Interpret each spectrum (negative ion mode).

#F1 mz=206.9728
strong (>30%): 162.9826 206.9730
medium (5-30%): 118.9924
Reads as inorganic or metal-containing ion. A better scan would help confirm this. Observed at 133 s. CE 25.

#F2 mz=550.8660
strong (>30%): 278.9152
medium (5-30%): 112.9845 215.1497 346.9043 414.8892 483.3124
Reads as inorganic or metal-containing ion. Observed at 150 s. CE 25.

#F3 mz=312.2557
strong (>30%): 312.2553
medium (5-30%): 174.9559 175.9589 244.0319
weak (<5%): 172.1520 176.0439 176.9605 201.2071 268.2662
Tentative composition C18H34NO3-. Observed at 140 s. CE 25.

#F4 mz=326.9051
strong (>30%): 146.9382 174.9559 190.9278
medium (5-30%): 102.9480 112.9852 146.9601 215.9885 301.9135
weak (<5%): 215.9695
Reads as inorganic or metal-containing ion. Observed at 149 s. CE 25.

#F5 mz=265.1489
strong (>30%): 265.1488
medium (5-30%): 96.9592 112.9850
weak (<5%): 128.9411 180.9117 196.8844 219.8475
Tentative composition C12H25O4S-. Observed at 135 s. CE 25.

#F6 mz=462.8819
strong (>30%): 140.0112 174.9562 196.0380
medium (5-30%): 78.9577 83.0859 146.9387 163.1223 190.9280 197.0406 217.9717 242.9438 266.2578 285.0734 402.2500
Reads as inorganic or metal-containing ion. A better scan would help confirm this. The spectrum may be mixed. Observed at 139 s. CE 25.

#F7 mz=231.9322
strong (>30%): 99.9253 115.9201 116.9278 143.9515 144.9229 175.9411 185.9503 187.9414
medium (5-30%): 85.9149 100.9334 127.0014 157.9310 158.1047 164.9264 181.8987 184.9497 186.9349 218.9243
Reads as inorganic or metal-containing ion. Observed at 136 s. CE 25.

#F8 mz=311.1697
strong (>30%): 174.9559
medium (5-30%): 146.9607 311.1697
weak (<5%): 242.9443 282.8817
Tentative composition C17H27O3S-. The call may need more than this one scan. Much of the strong signal is not assigned to this ion. The spectrum may be mixed. Observed at 139 s. CE 25.

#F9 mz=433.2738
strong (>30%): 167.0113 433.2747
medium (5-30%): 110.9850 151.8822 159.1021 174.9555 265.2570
Tentative composition C22H42O6P-. Observed at 134 s. CE 25.
Peak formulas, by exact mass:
  110.9850 = CH4O4P-
  167.0113 = C4H8O5P-
  433.2747 = C22H42O6P- (precursor)

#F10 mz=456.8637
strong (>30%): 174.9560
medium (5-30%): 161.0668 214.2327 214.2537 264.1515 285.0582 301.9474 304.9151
Reads as inorganic or metal-containing ion. A better scan would help confirm this. Observed at 146 s. CE 25.

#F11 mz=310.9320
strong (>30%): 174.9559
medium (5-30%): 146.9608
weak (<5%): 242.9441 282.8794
Reads as inorganic or metal-containing ion. Observed at 135 s. CE 25.

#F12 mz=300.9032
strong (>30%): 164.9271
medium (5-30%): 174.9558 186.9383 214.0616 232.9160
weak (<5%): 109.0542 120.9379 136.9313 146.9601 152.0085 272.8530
Reads as inorganic or metal-containing ion. Observed at 147 s. CE 25.

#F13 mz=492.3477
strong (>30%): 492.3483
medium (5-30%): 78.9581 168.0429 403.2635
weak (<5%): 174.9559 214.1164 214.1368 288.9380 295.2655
Tentative composition C25H51NO6P-. Observed at 137 s. CE 25.
Peak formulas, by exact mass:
  168.0429 = C4H11NO4P-
  295.2655 = C19H35O2-
  403.2635 = C21H40O5P- (loss of C4H11NO)
  492.3483 = C25H51NO6P- (precursor)
Ranked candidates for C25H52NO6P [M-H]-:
  CCCCCCCCC=CCCCCCCCCOCC(O)COP(=O)(O)OCCN(C)C: 0.25
  something else: 0.75

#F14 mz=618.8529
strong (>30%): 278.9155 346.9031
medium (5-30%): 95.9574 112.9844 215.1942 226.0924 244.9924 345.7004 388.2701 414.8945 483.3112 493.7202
Reads as inorganic or metal-containing ion. Observed at 148 s. CE 25.

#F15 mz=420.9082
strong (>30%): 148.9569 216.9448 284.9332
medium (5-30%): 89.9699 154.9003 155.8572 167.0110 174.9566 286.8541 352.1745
Reads as inorganic or metal-containing ion. Observed at 149 s. CE 25.

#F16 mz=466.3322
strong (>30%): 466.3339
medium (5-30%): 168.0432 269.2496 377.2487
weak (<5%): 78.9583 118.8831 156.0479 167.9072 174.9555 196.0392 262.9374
Tentative formulas, best first: C23H49NO6P- (score 0.80, explains 46%). If right, neutral C23H50NO6P, [M-H]-. Assuming C23H49NO6P-: peaks explained: 269.2496 C17H33O2-, 196.0392 C5H11NO5P-, 168.0432 C4H11NO4P-. Observed at 138 s. CE 25.

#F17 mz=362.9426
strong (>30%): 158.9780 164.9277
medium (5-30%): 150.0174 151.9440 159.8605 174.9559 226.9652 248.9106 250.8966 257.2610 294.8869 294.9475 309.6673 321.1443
Reads as inorganic or metal-containing ion. The spectrum may be mixed. Observed at 144 s. CE 25.

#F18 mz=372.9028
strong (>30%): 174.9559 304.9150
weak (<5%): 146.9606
Reads as inorganic or metal-containing ion. Observed at 134 s. CE 25.

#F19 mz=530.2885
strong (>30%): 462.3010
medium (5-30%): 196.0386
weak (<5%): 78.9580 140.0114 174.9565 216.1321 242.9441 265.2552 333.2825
Tentative composition C24H46NNaO8P-. This ion alone may not settle the call. Observed at 143 s. CE 25.
Peak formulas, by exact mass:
  462.3010 = C23H45NO6P- (loss of CHNaO2)

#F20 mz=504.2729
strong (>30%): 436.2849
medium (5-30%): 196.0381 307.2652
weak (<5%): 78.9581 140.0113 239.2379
Likely the lipid LPE O-16:1 (C21H44NO6P, [M-H+HCOONa]-). This ion alone may not settle the call. Observed at 134 s. CE 25.
Peak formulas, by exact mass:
  307.2652 = C20H35O2-
  436.2849 = C21H43NO6P- (loss of CHNaO2)

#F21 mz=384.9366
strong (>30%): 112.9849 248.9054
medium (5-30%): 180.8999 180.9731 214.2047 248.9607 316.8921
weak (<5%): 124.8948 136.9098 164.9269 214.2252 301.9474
Reads as inorganic or metal-containing ion. Observed at 133 s. CE 25.

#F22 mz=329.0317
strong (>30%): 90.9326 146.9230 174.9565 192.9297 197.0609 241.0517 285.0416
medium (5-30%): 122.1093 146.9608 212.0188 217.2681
Ion C16H9O8-, likely [M-H]- of C16H10O8; structure open. Much of the strong signal is not assigned to this ion. Observed at 149 s. CE 25.

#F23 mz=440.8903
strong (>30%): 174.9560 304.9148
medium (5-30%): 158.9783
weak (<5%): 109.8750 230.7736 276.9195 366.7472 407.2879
Reads as inorganic or metal-containing ion. A better scan would help confirm this. Observed at 138 s. CE 25.

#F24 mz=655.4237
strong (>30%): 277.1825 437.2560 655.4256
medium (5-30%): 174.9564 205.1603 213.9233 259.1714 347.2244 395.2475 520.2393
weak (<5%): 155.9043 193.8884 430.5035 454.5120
[M-H]- of C39H60O8; best candidate, uncertain: CC(C)(C)c1cc(CCC(=O)OCC(CO)(CO)COC(=O)CCc2cc(C(C)(C)C)c(O)c(C(C)(C)C)c2)cc(C(C)(C)C)c1O. Class: Benzene and substituted derivatives. Observed at 133 s. CE 25.
Peak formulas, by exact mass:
  205.1603 = C14H21O-
  259.1714 = C17H23O2-
  277.1825 = C17H25O3-
  347.2244 = C21H31O4-
  437.2560 = C24H37O7-
  655.4256 = C39H59O8- (precursor)
Ranked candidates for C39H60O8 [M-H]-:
  CC(C)(C)c1cc(CCC(=O)OCC(CO)(CO)COC(=O)CCc2cc(C(C)(C)C)c(O)c(C(C)(C)C)c2)cc(C(C)(C)C)c1O: 0.63
  something else: 0.37

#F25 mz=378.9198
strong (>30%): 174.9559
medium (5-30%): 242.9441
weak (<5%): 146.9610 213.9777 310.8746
Reads as inorganic or metal-containing ion. Observed at 136 s. CE 25.

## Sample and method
Source: Homo sapiens
MS platform: ABI Sciex 6600 TripleTOF
Genotype: circLARP2 knockout
Strain: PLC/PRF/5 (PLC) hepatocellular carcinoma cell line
Material: Cultured cells
Sample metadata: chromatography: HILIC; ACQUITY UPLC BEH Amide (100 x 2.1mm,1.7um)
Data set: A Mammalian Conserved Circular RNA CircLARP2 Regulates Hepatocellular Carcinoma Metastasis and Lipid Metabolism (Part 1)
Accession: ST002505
